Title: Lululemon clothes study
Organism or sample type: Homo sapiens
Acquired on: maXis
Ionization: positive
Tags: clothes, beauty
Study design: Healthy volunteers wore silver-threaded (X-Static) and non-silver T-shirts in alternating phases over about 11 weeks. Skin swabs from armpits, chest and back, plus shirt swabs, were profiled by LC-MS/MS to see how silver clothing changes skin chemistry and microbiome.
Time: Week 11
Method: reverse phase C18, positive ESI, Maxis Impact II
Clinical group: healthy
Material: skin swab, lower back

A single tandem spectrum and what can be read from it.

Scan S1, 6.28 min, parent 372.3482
115.077[17] = C6H11O2+
187.149[15] = C14H19+
189.178[13]
209.094[12]
246.142[17]
255.136[12]
268.264[36] = C17H34NO+
283.262[100] = C18H35O2+
284.266[13]
372.348[80] = C22H46NO3+ precursor
Result: Best ion formula, uncertain: C22H46NO3+. Confidence 0.64.
